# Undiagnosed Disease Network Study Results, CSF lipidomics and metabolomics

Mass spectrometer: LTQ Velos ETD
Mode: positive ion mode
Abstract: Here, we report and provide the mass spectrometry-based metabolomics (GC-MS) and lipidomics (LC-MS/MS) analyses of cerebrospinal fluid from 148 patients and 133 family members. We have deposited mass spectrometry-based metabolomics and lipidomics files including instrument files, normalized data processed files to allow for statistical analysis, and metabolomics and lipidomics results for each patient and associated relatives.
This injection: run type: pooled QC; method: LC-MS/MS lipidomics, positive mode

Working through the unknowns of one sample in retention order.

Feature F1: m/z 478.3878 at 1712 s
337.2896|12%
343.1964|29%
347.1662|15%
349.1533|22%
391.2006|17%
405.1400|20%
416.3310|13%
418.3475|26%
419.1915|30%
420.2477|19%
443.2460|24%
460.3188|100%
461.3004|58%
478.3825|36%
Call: Best ion formula, uncertain: C29H52NO4+. A better scan would help confirm this. Much of the strong signal is not assigned to this ion.

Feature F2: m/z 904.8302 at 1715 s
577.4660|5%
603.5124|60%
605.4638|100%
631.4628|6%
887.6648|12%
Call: Best ion formula, uncertain: C57H110NO6+. A better scan would help confirm this. Much of the strong signal is not assigned to this ion.

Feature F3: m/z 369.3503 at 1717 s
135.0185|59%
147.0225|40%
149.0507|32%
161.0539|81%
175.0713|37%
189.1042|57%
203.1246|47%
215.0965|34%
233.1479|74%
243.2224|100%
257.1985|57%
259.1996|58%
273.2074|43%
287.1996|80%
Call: The ion is C27H45+. A better scan would help confirm this. Much of the strong signal is not assigned to this ion.

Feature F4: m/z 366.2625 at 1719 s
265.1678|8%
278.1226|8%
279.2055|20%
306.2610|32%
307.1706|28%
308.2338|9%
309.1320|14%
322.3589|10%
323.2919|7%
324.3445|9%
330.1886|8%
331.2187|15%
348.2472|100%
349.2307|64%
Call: Best ion formula, uncertain: C21H36NO4+.

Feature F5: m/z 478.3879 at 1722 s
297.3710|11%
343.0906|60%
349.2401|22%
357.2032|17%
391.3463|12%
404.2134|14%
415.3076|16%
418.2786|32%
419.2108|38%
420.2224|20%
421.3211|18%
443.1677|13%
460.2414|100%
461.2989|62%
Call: Best ion formula, uncertain: C29H52NO4+. A better scan would help confirm this. Much of the strong signal is not assigned to this ion.

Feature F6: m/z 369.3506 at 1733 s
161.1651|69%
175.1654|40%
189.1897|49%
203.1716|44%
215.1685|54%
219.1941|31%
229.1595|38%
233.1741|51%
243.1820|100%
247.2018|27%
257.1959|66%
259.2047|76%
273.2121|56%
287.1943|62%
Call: The ion is C27H45+. A better scan would help confirm this. Much of the strong signal is not assigned to this ion.

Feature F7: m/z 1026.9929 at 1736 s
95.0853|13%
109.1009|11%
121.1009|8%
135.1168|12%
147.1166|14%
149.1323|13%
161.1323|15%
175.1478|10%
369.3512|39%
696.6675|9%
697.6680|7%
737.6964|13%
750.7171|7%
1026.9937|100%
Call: Small ions: 161.1323 C12H17+, 149.1323 C11H17+, 147.1166 C11H15+, 135.1168 C10H15+, 121.1009 C9H13+, 109.1009 C8H13+, 95.0853 C7H11+.

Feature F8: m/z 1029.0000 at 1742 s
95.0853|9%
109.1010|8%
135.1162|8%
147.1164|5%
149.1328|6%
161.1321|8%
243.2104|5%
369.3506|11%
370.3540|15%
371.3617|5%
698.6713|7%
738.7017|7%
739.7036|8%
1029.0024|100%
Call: Small ions: 161.1321 C12H17+, 149.1328 C11H17+, 147.1164 C11H15+, 135.1162 C10H15+, 109.1010 C8H13+, 95.0853 C7H11+.

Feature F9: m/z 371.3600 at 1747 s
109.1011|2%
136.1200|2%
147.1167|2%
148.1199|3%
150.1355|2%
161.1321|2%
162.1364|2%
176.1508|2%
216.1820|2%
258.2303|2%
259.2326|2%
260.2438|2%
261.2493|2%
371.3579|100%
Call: Small ions: 161.1321 C12H17+, 147.1167 C11H15+, 109.1011 C8H13+.

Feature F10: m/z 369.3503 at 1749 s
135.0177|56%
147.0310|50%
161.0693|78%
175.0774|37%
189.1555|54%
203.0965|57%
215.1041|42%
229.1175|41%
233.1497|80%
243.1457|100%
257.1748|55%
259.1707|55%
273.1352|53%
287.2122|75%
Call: The ion is C27H45+. A better scan would help confirm this. Much of the strong signal is not assigned to this ion.

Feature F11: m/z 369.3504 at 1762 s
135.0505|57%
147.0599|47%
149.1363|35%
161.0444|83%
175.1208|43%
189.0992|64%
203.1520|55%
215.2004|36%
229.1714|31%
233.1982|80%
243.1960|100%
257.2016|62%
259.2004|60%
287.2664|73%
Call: The ion is C27H45+. A better scan would help confirm this. Much of the strong signal is not assigned to this ion.

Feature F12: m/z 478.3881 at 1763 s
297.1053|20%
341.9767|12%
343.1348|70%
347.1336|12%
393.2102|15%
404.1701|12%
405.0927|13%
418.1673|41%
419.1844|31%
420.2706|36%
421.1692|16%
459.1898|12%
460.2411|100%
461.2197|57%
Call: Best ion formula, uncertain: C29H52NO4+. Much of the strong signal is not assigned to this ion.

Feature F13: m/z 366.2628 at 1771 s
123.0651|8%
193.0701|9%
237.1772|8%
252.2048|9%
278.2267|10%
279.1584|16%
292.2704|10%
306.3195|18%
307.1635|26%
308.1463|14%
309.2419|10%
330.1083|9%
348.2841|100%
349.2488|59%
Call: Best ion formula, uncertain: C21H36NO4+. Much of the strong signal is not assigned to this ion.

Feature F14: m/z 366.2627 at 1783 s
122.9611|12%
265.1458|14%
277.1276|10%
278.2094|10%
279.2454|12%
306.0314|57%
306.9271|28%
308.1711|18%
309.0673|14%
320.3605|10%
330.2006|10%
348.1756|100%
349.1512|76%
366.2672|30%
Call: Best ion formula, uncertain: C21H36NO4+. A better scan would help confirm this. Much of the strong signal is not assigned to this ion.

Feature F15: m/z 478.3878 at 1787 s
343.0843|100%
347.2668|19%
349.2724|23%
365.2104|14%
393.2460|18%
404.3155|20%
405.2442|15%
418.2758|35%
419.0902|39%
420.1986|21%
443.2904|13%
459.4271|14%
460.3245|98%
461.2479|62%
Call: Best ion formula, uncertain: C29H52NO4+. A better scan would help confirm this. Much of the strong signal is not assigned to this ion.

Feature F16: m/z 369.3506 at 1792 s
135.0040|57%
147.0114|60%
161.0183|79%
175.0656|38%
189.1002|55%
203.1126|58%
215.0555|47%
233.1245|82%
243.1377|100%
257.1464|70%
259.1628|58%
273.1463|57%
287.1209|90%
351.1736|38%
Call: The ion is C27H45+. A better scan would help confirm this. Much of the strong signal is not assigned to this ion.

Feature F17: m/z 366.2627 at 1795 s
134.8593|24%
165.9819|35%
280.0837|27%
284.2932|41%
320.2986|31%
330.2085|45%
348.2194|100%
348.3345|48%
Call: Best ion formula, uncertain: C21H36NO4+.

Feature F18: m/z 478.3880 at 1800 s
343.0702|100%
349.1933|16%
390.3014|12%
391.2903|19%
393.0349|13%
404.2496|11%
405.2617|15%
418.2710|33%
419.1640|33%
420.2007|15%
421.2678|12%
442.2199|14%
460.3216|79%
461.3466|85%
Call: Best ion formula, uncertain: C29H52NO4+. Much of the strong signal is not assigned to this ion.

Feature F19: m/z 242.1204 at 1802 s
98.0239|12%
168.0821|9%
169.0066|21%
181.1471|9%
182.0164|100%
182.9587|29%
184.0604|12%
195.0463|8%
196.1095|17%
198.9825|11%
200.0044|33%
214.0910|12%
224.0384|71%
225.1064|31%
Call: Small ions: 98.0239 C4H4NO2+.

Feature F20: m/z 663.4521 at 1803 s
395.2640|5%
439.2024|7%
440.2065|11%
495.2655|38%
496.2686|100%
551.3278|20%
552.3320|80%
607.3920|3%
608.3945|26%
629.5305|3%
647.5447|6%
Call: The ion is C42H64O4P+.

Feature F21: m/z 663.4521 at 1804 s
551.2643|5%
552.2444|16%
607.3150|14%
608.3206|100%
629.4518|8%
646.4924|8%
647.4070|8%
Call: The ion is C42H64O4P+. A better scan would help confirm this. Much of the strong signal is not assigned to this ion.

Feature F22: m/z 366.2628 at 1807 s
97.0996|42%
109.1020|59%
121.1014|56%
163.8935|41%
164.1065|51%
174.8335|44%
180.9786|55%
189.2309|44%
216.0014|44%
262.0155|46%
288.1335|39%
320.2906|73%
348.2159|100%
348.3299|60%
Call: Best ion formula, uncertain: C21H36NO4+.

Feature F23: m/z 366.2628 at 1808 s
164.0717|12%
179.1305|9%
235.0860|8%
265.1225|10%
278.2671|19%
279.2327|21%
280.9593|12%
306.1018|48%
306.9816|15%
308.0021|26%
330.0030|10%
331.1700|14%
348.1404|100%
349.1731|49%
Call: Best ion formula, uncertain: C21H36NO4+. Much of the strong signal is not assigned to this ion.

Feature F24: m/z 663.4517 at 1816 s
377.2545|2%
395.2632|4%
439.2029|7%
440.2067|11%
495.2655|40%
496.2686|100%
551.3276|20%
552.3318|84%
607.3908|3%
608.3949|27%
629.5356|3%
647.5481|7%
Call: The ion is C42H64O4P+.

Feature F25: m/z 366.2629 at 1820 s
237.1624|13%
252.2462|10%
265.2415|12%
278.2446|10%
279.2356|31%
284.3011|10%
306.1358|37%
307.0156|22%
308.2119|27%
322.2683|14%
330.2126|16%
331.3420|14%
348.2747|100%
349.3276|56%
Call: Best ion formula, uncertain: C21H36NO4+. A better scan would help confirm this. Much of the strong signal is not assigned to this ion.

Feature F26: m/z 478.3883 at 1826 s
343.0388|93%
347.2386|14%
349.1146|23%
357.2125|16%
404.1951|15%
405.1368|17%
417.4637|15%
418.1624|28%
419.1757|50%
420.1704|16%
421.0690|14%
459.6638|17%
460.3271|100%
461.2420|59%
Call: Best ion formula, uncertain: C29H52NO4+. Much of the strong signal is not assigned to this ion.

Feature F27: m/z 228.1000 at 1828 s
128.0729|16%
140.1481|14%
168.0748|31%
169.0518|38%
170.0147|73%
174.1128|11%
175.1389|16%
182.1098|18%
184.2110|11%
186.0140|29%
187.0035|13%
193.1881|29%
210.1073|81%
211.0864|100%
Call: Not annotated.

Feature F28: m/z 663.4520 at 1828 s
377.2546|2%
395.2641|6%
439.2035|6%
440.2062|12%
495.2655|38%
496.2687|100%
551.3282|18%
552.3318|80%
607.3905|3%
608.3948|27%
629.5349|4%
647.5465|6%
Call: The ion is C42H64O4P+.

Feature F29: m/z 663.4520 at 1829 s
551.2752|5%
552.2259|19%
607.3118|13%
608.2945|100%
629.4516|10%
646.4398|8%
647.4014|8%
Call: The ion is C42H64O4P+. A better scan would help confirm this. Much of the strong signal is not assigned to this ion.
